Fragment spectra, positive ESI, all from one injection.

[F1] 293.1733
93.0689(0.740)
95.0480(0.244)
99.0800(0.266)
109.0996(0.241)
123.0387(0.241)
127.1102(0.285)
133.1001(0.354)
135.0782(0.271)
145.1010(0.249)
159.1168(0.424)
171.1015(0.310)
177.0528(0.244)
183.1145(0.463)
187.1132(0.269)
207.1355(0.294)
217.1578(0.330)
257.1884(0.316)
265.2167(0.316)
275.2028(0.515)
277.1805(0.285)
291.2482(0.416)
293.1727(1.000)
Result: Best ion formula, uncertain: C17H25O4+. This spectrum alone may not be enough to confirm it. It comes off at 4.7 min.

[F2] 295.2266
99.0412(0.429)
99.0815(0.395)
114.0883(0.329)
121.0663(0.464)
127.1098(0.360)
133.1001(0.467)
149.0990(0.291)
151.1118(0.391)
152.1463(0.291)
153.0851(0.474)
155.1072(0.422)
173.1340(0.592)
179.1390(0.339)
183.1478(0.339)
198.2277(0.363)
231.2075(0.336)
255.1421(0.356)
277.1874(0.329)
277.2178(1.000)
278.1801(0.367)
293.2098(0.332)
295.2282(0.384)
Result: Best ion formula, uncertain: C18H31O3+. Much of the strong signal is not assigned to this ion. It comes off at 4.5 min.

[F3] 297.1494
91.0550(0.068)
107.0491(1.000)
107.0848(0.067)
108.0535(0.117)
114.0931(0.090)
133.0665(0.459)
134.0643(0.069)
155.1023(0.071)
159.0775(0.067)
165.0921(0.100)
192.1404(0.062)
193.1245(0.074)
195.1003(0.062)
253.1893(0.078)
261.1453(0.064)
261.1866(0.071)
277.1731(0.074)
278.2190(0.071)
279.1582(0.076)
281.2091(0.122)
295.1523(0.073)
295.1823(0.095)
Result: Ion C19H21O3+, likely [M+H]+ of C19H20O3; structure open. It comes off at 4.7 min.
Peak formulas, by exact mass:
91.0550 C7H7+
107.0491 C7H7O+
107.0848 C8H11+
165.0921 C10H13O2+
195.1003 C11H15O3+

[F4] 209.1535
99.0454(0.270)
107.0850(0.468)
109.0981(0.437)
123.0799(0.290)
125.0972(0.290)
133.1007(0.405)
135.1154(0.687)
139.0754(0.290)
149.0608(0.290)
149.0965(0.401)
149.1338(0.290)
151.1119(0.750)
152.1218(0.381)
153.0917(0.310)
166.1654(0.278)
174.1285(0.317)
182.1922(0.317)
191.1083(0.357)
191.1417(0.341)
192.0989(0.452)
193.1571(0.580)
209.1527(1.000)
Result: Composition C13H21O2+; not identified further. It comes off at 4.5 min.

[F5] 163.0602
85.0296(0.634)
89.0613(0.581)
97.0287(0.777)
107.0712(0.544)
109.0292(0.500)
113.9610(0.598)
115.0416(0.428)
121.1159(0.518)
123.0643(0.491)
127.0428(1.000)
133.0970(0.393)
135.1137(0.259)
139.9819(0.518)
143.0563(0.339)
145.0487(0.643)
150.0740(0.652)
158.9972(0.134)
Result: Composition C6H11O5+; not identified further. It comes off at 4.9 min.

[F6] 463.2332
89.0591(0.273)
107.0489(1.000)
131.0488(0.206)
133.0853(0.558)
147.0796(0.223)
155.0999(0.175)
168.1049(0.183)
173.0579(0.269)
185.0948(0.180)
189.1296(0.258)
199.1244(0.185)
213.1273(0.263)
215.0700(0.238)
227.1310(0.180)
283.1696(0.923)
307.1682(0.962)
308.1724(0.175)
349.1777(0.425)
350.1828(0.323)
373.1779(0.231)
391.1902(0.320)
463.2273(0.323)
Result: [M+H]+ of C25H34O8; probably OCC1OC(OC(CCCCc2ccc(O)cc2)CCc2ccc(O)cc2)C(O)C(O)C1O or a near isomer. It comes off at 3.9 min.
Chance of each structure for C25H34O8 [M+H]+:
OCC1OC(OC(CCCCc2ccc(O)cc2)CCc2ccc(O)cc2)C(O)C(O)C1O 19%
none of these 81%
Peak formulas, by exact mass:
89.0591 C4H9O2+
107.0489 C7H7O+
131.0488 C9H7O+
133.0853 C6H13O3+
147.0796 C10H11O+
185.0948 C13H13O+
213.1273 C15H17O+
215.0700 C13H11O3+
283.1696 C19H23O2+
349.1777 C23H25O3+
373.1779 C25H25O3+ loss of H10O5
391.1902 C25H27O4+ loss of H8O4

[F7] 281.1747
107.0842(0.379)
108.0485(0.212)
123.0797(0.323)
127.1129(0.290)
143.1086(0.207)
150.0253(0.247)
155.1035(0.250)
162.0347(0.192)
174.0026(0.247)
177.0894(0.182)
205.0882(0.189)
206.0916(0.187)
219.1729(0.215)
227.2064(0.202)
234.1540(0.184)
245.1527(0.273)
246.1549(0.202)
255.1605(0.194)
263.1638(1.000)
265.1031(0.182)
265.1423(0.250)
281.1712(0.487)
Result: Best ion formula, uncertain: C16H25O4+. Much of the strong signal is not assigned to this ion. It comes off at 4.1 min.

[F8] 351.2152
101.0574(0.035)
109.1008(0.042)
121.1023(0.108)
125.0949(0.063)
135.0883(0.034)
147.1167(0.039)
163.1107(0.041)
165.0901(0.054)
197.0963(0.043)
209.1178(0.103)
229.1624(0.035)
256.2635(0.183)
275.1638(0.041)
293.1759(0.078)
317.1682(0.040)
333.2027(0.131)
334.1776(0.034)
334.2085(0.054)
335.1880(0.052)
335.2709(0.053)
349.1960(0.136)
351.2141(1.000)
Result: Best ion formula, uncertain: C20H31O5+. It comes off at 4.2 min.

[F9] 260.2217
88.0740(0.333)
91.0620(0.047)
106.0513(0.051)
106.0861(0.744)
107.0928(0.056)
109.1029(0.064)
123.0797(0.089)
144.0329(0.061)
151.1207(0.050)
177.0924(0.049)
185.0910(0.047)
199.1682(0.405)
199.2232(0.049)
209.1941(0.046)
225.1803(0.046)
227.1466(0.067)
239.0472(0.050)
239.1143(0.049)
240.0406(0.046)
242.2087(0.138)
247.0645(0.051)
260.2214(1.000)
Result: [M+H]+ of C14H29NO3, probably N,N-bis(2-hydroxyethyl)decanamide, CCCCCCCCCC(=O)N(CCO)CCO. It comes off at 4.8 min.
Chance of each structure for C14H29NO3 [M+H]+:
N,N-bis(2-hydroxyethyl)decanamide, CCCCCCCCCC(=O)N(CCO)CCO 72%
none of these 28%
Peak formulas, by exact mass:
106.0861 C4H12NO2+ (piece *N(CCO)CCO)
123.0797 C8H11O+
199.1682 C12H23O2+ loss of C2H7NO
260.2214 C14H30NO3+ precursor

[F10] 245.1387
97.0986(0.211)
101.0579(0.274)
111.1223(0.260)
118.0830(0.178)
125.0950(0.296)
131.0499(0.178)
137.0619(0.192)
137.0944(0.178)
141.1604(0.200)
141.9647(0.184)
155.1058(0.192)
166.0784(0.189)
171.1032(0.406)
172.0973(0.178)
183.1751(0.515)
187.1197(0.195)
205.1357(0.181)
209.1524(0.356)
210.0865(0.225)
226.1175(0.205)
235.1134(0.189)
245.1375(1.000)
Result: Best ion formula, uncertain: C12H21O5+. Possibly formed in the source. Much of the strong signal is not assigned to this ion. It comes off at 4.6 min.

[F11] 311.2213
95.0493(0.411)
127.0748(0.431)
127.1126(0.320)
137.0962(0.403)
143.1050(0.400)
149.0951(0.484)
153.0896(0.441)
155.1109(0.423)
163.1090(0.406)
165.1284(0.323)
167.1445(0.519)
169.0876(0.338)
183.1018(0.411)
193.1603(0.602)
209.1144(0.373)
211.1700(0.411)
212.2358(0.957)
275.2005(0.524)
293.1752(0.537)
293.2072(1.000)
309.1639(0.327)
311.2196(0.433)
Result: Best ion formula, uncertain: C18H31O4+. It comes off at 3.7 min.

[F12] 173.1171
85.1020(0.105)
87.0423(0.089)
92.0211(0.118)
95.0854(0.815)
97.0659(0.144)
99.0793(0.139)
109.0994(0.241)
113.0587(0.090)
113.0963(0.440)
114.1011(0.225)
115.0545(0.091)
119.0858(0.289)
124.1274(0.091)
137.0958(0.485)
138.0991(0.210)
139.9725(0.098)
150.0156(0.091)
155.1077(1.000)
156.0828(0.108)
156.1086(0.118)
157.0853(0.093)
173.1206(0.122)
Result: Ion C9H17O3+, likely [M+H]+ of C9H16O3; structure open. It comes off at 3.8 min.
Peak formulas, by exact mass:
85.1020 C6H13+ loss of C3H4O3
95.0854 C7H11+ loss of C2H6O3
97.0659 C6H9O+ loss of C3H8O2
99.0793 C6H11O+ loss of C3H6O2
113.0587 C6H9O2+ loss of C3H8O
113.0963 C7H13O+ loss of C2H4O2
119.0858 C9H11+ loss of 3 H2O
137.0958 C9H13O+ loss of 2 H2O
155.1077 C9H15O2+ loss of H2O
157.0853 C8H13O3+ loss of CH4

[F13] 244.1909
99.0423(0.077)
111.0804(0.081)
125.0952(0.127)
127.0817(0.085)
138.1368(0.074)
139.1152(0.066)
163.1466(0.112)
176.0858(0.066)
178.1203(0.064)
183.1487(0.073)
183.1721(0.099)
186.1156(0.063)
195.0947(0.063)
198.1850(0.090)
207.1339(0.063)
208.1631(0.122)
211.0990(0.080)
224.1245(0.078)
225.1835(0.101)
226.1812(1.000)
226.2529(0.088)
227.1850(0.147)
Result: Best ion formula, uncertain: C13H26NO3+. It comes off at 4.4 min.
Peak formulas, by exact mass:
111.0804 C7H11O+
125.0952 C8H13O+
198.1850 C12H24NO+ loss of CH2O2
226.1812 C13H24NO2+ loss of H2O

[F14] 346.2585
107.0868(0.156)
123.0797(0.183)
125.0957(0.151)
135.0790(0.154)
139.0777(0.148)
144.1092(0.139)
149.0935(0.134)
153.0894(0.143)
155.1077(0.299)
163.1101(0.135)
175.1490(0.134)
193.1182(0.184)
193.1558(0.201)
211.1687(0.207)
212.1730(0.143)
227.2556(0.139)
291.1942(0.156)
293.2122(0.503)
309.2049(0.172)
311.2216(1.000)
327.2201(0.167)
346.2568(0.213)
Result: Best ion formula, uncertain: C18H36NO5+. It comes off at 4.1 min.

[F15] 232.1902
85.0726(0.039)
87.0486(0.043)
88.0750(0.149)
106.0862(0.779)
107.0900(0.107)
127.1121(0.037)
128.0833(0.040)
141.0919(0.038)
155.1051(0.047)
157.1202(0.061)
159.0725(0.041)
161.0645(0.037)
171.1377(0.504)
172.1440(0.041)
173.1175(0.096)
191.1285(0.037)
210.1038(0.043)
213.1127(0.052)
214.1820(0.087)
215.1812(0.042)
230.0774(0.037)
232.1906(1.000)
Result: [M+H]+ of C12H25NO3, probably N,N-bis(2-hydroxyethyl)octanamide, CCCCCCCC(=O)N(CCO)CCO. It comes off at 4.0 min.
Chance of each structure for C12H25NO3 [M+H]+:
N,N-bis(2-hydroxyethyl)octanamide, CCCCCCCC(=O)N(CCO)CCO 71%
none of these 29%
Peak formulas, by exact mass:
88.0750 C4H10NO+
106.0862 C4H12NO2+ (piece *N(CCO)CCO)
127.1121 C8H15O+ (piece *C(=O)CCCCCCC)
171.1377 C10H19O2+ loss of C2H7NO
173.1175 C9H17O3+ loss of C3H9N
232.1906 C12H26NO3+ precursor

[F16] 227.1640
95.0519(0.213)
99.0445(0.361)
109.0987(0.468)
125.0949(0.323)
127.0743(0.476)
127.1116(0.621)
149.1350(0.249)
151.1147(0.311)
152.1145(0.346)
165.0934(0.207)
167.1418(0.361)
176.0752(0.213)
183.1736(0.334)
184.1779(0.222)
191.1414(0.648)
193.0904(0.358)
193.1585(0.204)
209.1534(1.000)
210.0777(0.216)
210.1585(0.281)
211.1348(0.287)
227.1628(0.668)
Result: Composition C13H23O3+; not identified further. It comes off at 4.2 min.

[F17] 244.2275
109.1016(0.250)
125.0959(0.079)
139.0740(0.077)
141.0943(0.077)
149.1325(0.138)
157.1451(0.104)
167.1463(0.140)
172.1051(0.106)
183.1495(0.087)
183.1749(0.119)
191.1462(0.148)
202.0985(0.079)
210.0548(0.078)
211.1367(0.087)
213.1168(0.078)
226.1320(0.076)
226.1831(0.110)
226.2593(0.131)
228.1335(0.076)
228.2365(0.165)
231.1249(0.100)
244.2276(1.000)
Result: Best ion formula, uncertain: C14H30NO2+. It comes off at 4.5 min.

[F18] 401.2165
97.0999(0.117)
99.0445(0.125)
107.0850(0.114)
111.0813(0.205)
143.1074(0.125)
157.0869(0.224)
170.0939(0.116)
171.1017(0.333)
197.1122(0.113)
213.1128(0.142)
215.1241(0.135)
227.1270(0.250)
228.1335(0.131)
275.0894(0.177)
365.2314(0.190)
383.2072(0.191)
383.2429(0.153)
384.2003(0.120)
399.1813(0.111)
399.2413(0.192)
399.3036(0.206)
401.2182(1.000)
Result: Best ion formula, uncertain: C20H33O8+. This ion alone may not settle the call. It comes off at 4.3 min.

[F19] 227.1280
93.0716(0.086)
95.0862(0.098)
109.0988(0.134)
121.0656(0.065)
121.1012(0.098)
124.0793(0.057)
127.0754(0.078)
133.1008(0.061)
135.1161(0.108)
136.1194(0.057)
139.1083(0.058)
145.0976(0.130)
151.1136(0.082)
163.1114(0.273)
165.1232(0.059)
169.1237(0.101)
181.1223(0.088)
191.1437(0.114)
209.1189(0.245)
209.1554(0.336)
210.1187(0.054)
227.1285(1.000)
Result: Best ion formula, uncertain: C12H19O4+. It comes off at 4.0 min.

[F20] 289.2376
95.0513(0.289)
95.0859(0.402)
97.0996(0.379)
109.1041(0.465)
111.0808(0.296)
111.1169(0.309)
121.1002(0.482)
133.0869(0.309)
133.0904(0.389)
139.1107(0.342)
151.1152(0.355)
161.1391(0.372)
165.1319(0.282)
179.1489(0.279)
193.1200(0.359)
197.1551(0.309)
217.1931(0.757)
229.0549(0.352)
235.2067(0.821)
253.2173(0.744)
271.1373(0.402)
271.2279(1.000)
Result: Best ion formula, uncertain: C16H33O4+. Much of the strong signal is not assigned to this ion. It comes off at 4.7 min.

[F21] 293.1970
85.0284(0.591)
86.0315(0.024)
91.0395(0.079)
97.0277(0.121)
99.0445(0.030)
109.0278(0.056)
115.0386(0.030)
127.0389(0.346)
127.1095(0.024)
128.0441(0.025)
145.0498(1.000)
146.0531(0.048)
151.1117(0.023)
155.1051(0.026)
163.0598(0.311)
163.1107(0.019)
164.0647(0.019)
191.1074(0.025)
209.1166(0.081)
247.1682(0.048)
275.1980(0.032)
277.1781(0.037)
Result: [M+H]+ of C14H28O6; a weak lead is Octyl beta-D-glucopyranoside, CCCCCCCCOC1OC(CO)C(O)C(O)C1O or something close to it. It comes off at 4.1 min.
Peak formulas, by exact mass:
85.0284 C4H5O2+
91.0395 C3H7O3+
97.0277 C5H5O2+
109.0278 C6H5O2+
127.0389 C6H7O3+
145.0498 C6H9O4+
163.0598 C6H11O5+
209.1166 C12H17O3+ loss of C2H12O3

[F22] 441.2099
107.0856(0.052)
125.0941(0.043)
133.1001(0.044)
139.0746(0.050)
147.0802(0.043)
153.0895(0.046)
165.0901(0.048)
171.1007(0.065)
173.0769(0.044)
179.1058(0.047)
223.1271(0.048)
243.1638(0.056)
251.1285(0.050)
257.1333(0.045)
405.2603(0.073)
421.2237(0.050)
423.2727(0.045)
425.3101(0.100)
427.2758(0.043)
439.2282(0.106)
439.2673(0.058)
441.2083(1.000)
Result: Best ion formula, uncertain: C20H34NaO9+. This ion alone may not settle the call. It comes off at 4.4 min.

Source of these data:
Source given for the study: environmental samples
MS platform: maXis
Setting: houses along an urbanization gradient, Amazon
Material: house surface swab
Title: Amazon urbanization - housing analysis
